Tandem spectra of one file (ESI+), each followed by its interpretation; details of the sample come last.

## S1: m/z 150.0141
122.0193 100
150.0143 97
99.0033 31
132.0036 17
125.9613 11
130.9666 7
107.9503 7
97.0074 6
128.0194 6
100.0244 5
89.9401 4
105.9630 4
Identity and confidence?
Mass differences fit H2O to 132.0036, CO to 122.0193. Formula: undetermined. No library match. RT = 96 s

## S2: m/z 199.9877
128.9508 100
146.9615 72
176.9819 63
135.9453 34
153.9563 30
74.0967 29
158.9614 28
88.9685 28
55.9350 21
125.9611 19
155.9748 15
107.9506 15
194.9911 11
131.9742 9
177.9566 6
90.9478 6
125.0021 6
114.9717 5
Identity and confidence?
Likely inorganic or metal-containing ion. Confidence 0.80. RT = 97 s

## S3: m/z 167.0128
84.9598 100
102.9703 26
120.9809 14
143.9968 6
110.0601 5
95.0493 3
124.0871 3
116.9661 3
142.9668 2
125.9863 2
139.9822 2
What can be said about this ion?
Likely inorganic or metal-containing ion. Confidence 0.80. RT = 97 s

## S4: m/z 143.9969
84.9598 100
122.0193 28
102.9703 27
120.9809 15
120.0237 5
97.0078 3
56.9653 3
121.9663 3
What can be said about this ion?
Likely inorganic or metal-containing ion. Confidence 0.80. RT = 98 s

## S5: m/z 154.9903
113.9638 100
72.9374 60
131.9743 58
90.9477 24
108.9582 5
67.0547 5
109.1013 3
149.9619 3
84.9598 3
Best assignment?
Likely inorganic or metal-containing ion. Confidence 0.80. RT = 100 s

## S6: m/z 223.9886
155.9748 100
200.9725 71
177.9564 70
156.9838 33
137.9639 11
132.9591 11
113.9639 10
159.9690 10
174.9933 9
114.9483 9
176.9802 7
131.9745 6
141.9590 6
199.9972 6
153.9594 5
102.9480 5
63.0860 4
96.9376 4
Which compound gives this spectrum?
Likely inorganic or metal-containing ion. Confidence 0.80. RT = 101 s

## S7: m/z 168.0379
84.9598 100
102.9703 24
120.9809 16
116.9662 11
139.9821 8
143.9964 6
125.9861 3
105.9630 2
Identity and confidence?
Likely inorganic or metal-containing ion. Confidence 0.80. RT = 103 s

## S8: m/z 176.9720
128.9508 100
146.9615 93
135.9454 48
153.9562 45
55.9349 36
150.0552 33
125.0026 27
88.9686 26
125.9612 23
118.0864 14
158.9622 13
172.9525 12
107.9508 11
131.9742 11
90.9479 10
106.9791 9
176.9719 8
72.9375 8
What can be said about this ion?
Likely inorganic or metal-containing ion. Confidence 0.80. RT = 109 s

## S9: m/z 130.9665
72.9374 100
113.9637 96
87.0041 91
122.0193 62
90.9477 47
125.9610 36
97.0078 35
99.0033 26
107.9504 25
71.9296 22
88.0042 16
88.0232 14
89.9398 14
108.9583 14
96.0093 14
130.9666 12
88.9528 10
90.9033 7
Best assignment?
Likely iron adduct ion: FeC2H5NO2+. Confidence 0.97. RT = 109 s

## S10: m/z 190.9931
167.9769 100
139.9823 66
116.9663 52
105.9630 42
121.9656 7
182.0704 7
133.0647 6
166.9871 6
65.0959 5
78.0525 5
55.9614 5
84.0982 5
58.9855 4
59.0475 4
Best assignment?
Likely inorganic or metal-containing ion. Confidence 0.80. RT = 110 s

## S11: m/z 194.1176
194.1176 100 precursor
135.0440 55 C8H7O2+
58.0656 14 C3H8N+
89.0597 5
107.0491 2 C7H7O+
136.0476 2
142.9785 2
Which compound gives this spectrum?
Likely formula C11H16NO2 ([M]+, ion C11H16NO2+). Confidence 0.87. RT = 112 s.
Ranked candidates for C11H16NO2 [M]+: (4-carboxyphenyl)methyl-trimethylazanium, C[N+](C)(C)Cc1ccc(C(=O)O)cc1: 52%; (3-carboxyphenyl)methyl-trimethylazanium, C[N+](C)(C)Cc1cccc(C(=O)O)c1: 6%; other: 42%

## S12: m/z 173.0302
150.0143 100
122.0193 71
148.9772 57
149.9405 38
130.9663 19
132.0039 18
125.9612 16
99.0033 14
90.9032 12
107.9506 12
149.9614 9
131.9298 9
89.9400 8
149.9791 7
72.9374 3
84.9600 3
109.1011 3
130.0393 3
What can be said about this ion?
Likely inorganic or metal-containing ion. Confidence 0.80. RT = 115 s

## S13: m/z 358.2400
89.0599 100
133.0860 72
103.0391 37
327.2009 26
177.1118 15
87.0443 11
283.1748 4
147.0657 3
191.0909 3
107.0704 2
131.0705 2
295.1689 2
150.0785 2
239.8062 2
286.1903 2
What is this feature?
Fragments with one fitting formula: 133.0860 C6H13O3+, 103.0391 C4H7O3+, 89.0599 C4H9O2+, 87.0443 C4H7O2+. Formula: undetermined. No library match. RT = 122 s

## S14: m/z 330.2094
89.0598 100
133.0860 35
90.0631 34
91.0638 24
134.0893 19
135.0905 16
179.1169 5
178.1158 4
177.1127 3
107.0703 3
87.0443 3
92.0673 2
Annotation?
Fragments with one fitting formula: 133.0860 C6H13O3+, 89.0598 C4H9O2+. Formula: undetermined. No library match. RT = 125 s

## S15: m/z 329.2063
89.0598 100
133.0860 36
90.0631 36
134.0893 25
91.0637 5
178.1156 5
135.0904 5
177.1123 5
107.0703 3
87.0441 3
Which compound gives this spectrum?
Fragments with one fitting formula: 133.0860 C6H13O3+, 89.0598 C4H9O2+. Formula: undetermined. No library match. RT = 125 s

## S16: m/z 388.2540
89.0598 100 C4H9O2+ (piece *CCOCCO)
133.0860 71 C6H13O3+ (piece *CCOCCOCCO)
327.2013 36 C14H31O8+ (piece *OCCOCCOCCOCCOCCOCCOCCO)
177.1122 16 C8H17O4+ (piece *CCOCCOCCOCCO)
283.1747 3
328.2044 3
239.1489 3
87.0442 3
221.1388 3
134.0892 3
90.0630 2
Annotation?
Likely Octaethylene glycol, OCCOCCOCCOCCOCCOCCOCCOCCO (C16H34O9, [M+NH4]+). Likely class: Organooxygen compounds. Confidence 0.88. RT = 125 s.
Ranked candidates for C16H34O9 [M+NH4]+: Octaethylene glycol, OCCOCCOCCOCCOCCOCCOCCOCCO: 88%; other: 12%

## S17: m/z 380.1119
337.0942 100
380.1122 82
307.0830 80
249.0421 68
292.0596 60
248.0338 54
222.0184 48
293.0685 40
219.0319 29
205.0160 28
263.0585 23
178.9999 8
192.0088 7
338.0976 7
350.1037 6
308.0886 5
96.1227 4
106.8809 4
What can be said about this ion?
Formula candidates: C13H22N3O8S+, score 0.36. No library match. RT = 126 s

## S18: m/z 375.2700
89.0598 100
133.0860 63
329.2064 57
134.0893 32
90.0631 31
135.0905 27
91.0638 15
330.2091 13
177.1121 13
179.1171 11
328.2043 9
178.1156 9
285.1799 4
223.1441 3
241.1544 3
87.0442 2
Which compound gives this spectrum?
Fragments with one fitting formula: 133.0860 C6H13O3+, 89.0598 C4H9O2+. Formula: undetermined. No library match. RT = 129 s

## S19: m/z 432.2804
87.0442 100 C4H7O2+
89.0598 21 C4H9O2+ (piece *CCOCCO)
131.0704 21 C6H11O3+
133.0856 15 C6H13O3+ (piece *CCOCCOCCO)
113.0598 13 C6H9O2+
175.0964 11 C8H15O4+
95.0490 3
73.0288 3
351.2009 3
177.1127 2
91.9272 2
331.1866 2
203.9880 2
What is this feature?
Likely Nonaethylene glycol, OCCOCCOCCOCCOCCOCCOCCOCCOCCO (C18H38O10, [M+NH4]+). Likely class: Organooxygen compounds. Confidence 0.79. RT = 133 s.
Ranked candidates for C18H38O10 [M+NH4]+: Nonaethylene glycol, OCCOCCOCCOCCOCCOCCOCCOCCOCCO: 79%; other: 21%

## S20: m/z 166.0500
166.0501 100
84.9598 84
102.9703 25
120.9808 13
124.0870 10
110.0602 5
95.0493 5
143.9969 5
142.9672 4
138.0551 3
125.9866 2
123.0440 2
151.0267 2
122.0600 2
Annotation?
Likely calcium adduct ion: CaC2H12N3O3+. Confidence 0.59. RT = 134 s

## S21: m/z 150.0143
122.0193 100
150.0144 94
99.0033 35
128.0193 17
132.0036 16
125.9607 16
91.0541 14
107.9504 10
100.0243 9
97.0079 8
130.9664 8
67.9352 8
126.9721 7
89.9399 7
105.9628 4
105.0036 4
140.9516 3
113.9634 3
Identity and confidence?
Mass differences fit H2O to 132.0036, CO to 122.0193. Formula: undetermined. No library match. RT = 134 s

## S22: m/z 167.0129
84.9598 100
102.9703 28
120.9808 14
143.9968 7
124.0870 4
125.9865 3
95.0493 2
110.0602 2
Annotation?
Likely inorganic or metal-containing ion. Confidence 0.80. RT = 135 s

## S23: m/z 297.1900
59.0496 100 C3H7O+
103.0754 89 C5H11O2+
89.0598 87 C4H9O2+
87.0441 62 C4H7O2+
133.0860 31 C6H13O3+
147.1017 15 C7H15O3+
232.9275 8
103.0391 4
250.9386 4
84.9599 3
87.8883 2
251.9838 2
64.0051 2
Identity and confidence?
Tentatively hexaethylene glycol monomethyl ether, COCCOCCOCCOCCOCCOCCO (C13H28O7, [M+H]+). Likely class: Organooxygen compounds. Confidence 0.69. RT = 137 s.
Ranked candidates for C13H28O7 [M+H]+: hexaethylene glycol monomethyl ether, COCCOCCOCCOCCOCCOCCO: 69%; other: 31%

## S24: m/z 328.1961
89.0598 100 C4H9O2+ (piece *CCOCCO)
133.0860 52 C6H13O3+ (piece *CCOCCOCCO)
73.0287 49 C3H5O2+
283.1750 28 C12H27O7+
177.1123 14 C8H17O4+ (piece *CCOCCOCCOCCO)
90.0632 4
311.1691 4
134.0893 3
195.1226 3
205.1074 3
107.0704 3
239.1492 3
284.1782 2
87.0442 2
Which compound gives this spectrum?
Likely O=COCCOCCOCCOCCOCCOCCO (C13H26O8, [M+NH4]+). Likely class: Carboxylic acids and derivatives. Confidence 0.75. RT = 138 s.
Ranked candidates for C13H26O8 [M+NH4]+: O=COCCOCCOCCOCCOCCOCCO: 75%; other: 25%

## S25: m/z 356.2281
89.0598 100 C4H9O2+
283.1748 87 C12H27O7+
133.0860 82 C6H13O3+
73.0288 50 C3H5O2+
356.2274 38 precursor
177.1115 31 C8H17O4+
311.1697 26 C13H27O8+
239.1496 6 C10H23O6+
90.9768 6
205.1071 5
195.1231 5 C8H19O5+
284.1786 4
220.9347 3
Annotation?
Best ion formula, uncertain: C15H34NO8+. Confidence 0.51. RT = 138 s.
Ranked candidates for C15H30O8 [M+NH4]+: CCOC(=O)CCOCCOCCOCCOCCOCCO: 6%; O=CCCOCCOCCOCCOCCOCCOCCO (in silico): 5%; OCCOCCOCCOCCOCCOCCOCC1CO1: 4%; other: 85%

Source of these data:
Instrument: Q Exactive
Preparation in this study: DDA LC-MS/MS on Q Exactive; plasma (NIST SRM 1950) alone or spiked with PEG or swab extract.
Material: polyethylene glycol
Method: DDA, Q Exactive
Run type: standard
Project: KendrickMassFilter EvaluationDataset PUBLIC
